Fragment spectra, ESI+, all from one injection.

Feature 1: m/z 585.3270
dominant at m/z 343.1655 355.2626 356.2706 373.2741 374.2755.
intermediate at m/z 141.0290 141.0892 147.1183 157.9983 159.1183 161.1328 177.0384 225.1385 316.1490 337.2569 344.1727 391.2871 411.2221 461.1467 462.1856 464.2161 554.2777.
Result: Ion C30H49O11+, likely [M+H]+ of C30H48O11; structure open. Class: Steroids and steroid derivatives. Elutes at 4.0 min.
Annotated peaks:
- 147.1183 C11H15+
- 159.1183 C12H15+
- 161.1328 C12H17+
- 355.2626 C24H35O2+
- 356.2706 C24H36O2+•
- 373.2741 C24H37O3+
- 391.2871 C24H39O4+ loss of C6H10O7
- 411.2221 C18H35O10+ loss of C12H14O

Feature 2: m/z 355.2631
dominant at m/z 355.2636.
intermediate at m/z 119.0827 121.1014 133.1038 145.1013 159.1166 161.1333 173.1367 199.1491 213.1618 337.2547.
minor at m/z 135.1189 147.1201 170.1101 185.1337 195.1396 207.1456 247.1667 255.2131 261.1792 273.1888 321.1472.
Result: Composition C24H35O2+; not identified further. May be an in-source fragment. Elutes at 4.0 min.

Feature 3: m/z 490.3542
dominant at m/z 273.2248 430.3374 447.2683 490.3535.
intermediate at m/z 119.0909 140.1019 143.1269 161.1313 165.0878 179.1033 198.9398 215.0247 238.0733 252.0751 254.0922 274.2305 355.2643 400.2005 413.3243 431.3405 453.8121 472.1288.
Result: Composition C29H48NO5+; not identified further. A better scan would help confirm this. Elutes at 4.1 min.

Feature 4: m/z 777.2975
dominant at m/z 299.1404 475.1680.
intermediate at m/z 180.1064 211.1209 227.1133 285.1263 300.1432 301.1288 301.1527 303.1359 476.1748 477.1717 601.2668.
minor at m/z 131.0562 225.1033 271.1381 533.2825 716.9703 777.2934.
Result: Ion formula probably C39H45N4O13+. A better scan would help confirm this. Elutes at 4.1 min.
Annotated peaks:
- 225.1033 C14H13N2O+
- 227.1133 C8H19O7+
- 299.1404 C17H19N2O3+
- 301.1288 C14H21O7+
- 301.1527 C12H21N4O5+
- 303.1359 C16H19N2O4+
- 777.2934 C39H45N4O13+ precursor

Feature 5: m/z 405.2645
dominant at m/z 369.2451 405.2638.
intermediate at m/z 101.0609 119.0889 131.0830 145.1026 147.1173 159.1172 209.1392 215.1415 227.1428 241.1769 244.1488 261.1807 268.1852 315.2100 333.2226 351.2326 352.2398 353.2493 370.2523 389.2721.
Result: Composition C24H37O5+; not identified further. Elutes at 4.1 min.

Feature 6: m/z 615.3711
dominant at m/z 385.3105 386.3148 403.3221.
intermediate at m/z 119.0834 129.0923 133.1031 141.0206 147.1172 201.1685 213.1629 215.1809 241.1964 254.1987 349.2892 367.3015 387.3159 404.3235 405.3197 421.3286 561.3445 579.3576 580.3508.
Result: Fragments with one fitting formula: 147.1172 C11H15+, 129.0923 C7H13O2+. Elutes at 4.1 min.

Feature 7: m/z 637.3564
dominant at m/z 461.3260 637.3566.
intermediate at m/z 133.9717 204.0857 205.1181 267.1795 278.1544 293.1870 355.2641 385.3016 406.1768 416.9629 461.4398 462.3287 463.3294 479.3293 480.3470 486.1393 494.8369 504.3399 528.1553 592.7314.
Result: Ion C32H54NaO11+, likely [M+Na]+ of C32H54O11; structure open. Class: Steroids and steroid derivatives. Elutes at 4.1 min.
Annotated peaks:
- 293.1870 C19H26NaO+
- 461.3260 C26H46NaO5+ loss of C6H8O6
- 637.3566 C32H54NaO11+ precursor

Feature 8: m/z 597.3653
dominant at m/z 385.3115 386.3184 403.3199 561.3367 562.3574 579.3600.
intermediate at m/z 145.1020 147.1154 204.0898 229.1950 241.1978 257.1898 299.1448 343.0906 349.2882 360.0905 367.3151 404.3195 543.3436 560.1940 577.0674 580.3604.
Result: Ion formula probably C33H49N4O6+. Elutes at 4.1 min.
Annotated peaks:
- 145.1020 C11H13+
- 204.0898 C11H12N2O2+•
- 229.1950 C17H25+
- 299.1448 C22H19O+
- 349.2882 C21H37N2O2+
- 385.3115 C26H41O2+
- 386.3184 C24H40N3O+
- 543.3436 C31H47N2O6+ loss of C2H2N2

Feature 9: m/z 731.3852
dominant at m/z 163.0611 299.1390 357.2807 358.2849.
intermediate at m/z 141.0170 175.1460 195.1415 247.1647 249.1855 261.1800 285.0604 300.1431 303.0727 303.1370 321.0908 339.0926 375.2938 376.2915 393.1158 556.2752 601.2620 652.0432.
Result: Ion formula probably C36H59O15+. A better scan would help confirm this. Elutes at 4.1 min.
Annotated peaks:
- 163.0611 C6H11O5+
- 249.1855 C16H25O2+
- 285.0604 C12H13O8+
- 303.0727 C12H15O9+
- 321.0908 C23H13O2+
- 339.0926 C12H19O11+
- 357.2807 C24H37O2+
- 393.1158 C26H17O4+

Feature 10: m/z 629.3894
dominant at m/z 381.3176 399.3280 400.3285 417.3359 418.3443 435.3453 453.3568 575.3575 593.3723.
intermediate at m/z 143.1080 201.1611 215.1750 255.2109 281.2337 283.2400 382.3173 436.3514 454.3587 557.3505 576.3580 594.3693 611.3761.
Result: Ion formula probably C33H57O11+. A better scan would help confirm this. Elutes at 4.2 min.
Annotated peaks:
- 143.1080 C8H15O2+
- 255.2109 C19H27+
- 399.3280 C27H43O2+
- 417.3359 C27H45O3+
- 418.3443 C27H46O3+•
- 453.3568 C27H49O5+ loss of C6H8O6
- 557.3505 C33H49O7+ loss of H8O4
- 575.3575 C33H51O8+ loss of 3 H2O
- 593.3723 C33H53O9+ loss of 2 H2O
Possible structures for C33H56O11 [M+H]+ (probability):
- CC(CC(CC(C)(C)O)OC1OC(C(=O)O)C(O)C(O)C1O)C1CCC2C3C(O)CC4CC(O)CCC4(C)C3CC(O)C12C 0.16
- not listed 0.84

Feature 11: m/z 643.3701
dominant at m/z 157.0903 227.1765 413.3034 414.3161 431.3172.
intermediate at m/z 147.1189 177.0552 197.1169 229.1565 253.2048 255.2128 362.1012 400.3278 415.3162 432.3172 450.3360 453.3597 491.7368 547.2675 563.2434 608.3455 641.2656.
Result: Composition C33H55O12+; not identified further. A better scan would help confirm this. Some main peaks are unassigned, so the spectrum may be mixed. Elutes at 4.2 min.

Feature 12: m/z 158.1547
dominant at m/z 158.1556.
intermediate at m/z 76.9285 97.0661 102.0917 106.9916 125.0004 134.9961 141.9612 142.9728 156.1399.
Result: Ion C9H20NO+, likely [M+H]+ of C9H19NO; structure open. Elutes at 4.2 min.

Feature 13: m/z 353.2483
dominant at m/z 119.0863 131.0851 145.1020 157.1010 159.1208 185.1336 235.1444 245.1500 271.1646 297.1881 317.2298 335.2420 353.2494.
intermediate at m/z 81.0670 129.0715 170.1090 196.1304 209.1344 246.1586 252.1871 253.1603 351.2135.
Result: Ion formula probably C24H33O2+. Elutes at 4.2 min.

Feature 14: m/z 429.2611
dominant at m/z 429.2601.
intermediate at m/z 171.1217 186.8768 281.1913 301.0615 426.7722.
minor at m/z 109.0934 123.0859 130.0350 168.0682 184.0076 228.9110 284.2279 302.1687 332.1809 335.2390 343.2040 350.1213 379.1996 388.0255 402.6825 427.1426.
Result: Ion formula probably C24H38NaO5+. A better scan would help confirm this. Elutes at 4.2 min.

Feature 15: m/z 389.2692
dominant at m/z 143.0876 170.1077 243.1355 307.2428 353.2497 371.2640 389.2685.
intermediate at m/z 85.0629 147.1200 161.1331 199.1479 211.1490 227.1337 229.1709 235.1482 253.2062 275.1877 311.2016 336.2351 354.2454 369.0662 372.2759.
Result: Composition C24H37O4+; not identified further. Elutes at 4.3 min.

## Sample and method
Source: Homo sapiens
MS platform: impact
Method: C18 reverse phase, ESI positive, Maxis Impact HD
Clinical group: healthy
Material: feces
Time: day 2
Extract: ethanol-water (9:1)
Data set: Malawi Legume Study
Tags: Stool, metabolomics
